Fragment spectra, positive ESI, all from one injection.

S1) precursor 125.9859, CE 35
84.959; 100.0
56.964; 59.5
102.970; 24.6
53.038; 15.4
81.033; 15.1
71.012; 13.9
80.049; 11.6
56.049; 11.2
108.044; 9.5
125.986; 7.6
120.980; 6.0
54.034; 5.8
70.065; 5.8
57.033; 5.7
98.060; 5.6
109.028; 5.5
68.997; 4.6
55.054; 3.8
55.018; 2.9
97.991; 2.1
Likely calcium adduct ion: CaC3H4NO2+. Estimated probability 0.65. The spectrum may be mixed. Retention time: 11.8 min.

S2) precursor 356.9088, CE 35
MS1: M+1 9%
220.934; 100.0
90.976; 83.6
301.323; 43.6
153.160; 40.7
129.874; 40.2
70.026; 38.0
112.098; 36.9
Reads as inorganic or metal-containing ion. This scan alone may not settle the call. Estimated probability 0.78. Retention time: 11.8 min.

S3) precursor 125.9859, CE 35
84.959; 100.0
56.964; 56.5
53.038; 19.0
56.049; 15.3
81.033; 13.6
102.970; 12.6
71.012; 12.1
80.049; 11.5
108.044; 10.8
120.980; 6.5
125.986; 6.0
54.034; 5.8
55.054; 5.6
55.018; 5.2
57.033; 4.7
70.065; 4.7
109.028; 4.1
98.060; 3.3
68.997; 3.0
Likely calcium adduct ion: CaC3H4NO2+. Estimated probability 0.65. The spectrum may be mixed. Retention time: 11.8 min.

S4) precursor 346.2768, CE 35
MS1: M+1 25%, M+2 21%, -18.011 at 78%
75.026; 100.0 <C3H7S+>
304.229; 96.1 <C16H34NO2S+ (C3H6 lost)>
93.036; 94.3 <C3H9OS+>
117.073; 74.3 <C6H13S+>
80.947; 24.9
139.164; 22.6
Best ion formula, uncertain: C19H40NO2S+. This scan alone may not settle the call. Estimated probability 0.78. Retention time: 11.8 min.

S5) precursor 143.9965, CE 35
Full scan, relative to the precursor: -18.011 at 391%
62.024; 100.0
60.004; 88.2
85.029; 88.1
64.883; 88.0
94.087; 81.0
Reads as inorganic or metal-containing ion. This scan alone may not settle the call. Estimated probability 0.78. Retention time: 11.8 min.

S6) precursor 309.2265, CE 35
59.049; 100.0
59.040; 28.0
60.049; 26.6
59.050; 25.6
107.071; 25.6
Likely PPG (5), CC(O)COC(C)COC(C)COC(C)COC(C)CO (C15H32O6, [M+H]+). Retention time: 11.8 min.

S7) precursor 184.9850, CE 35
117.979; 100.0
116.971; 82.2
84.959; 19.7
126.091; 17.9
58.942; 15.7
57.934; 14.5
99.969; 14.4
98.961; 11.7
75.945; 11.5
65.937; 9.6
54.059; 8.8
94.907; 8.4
Reads as inorganic or metal-containing ion. Estimated probability 0.80. Retention time: 11.8 min.

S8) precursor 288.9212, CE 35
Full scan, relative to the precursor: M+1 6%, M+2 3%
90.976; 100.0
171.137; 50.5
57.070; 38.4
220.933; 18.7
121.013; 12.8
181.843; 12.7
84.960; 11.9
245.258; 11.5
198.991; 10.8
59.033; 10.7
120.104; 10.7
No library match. No confident formula. Retention time: 11.8 min.

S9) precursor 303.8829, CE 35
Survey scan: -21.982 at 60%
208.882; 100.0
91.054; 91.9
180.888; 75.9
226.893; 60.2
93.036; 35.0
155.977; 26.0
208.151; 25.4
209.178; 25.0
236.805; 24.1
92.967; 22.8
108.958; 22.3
Reads as inorganic or metal-containing ion. Estimated probability 0.80. Retention time: 11.8 min.

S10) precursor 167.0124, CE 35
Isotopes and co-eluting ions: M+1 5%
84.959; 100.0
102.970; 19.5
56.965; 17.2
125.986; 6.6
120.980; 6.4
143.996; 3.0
Reads as inorganic or metal-containing ion. Estimated probability 0.80. Retention time: 11.8 min.

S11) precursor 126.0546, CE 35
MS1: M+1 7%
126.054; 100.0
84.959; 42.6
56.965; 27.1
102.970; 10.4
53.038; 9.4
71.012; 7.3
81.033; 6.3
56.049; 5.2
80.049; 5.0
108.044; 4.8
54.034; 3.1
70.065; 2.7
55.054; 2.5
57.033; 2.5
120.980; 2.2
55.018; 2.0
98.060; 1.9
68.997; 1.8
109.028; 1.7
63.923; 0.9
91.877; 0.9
Likely formula C6H7NO2 ([M+H]+, ion C6H8NO2+). Retention time: 11.8 min.

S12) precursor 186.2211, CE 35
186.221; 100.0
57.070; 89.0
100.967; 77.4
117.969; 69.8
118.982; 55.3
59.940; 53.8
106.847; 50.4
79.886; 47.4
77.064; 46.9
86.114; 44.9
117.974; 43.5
Best ion formula, uncertain: C12H28N+. Much of the strong signal is not assigned to this ion. Retention time: 11.8 min.

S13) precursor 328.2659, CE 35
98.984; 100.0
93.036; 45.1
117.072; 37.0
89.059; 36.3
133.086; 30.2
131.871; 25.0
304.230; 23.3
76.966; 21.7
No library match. No confident formula. The spectrum may be mixed. Retention time: 11.8 min.

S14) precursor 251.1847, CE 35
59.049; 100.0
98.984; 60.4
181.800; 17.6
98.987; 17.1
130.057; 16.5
Ion formula C12H27O5+; adduct and structure open. This scan alone may not settle the call. Much of the strong signal is not assigned to this ion. The spectrum may be mixed. Retention time: 11.8 min.

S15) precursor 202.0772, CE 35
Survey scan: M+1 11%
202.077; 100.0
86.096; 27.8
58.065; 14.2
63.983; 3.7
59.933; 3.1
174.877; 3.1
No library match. No confident formula. Retention time: 11.8 min.

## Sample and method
Organism: Homo sapiens
Mass spectrometer: Obitrap ID-X Tribrid
Decomposition stage: Skeletonised
Method: HILIC, positive ESI, metabolomics
Clinical group: deceased body donor
Material: tibial bone
Time: 219 days post-mortem
Project: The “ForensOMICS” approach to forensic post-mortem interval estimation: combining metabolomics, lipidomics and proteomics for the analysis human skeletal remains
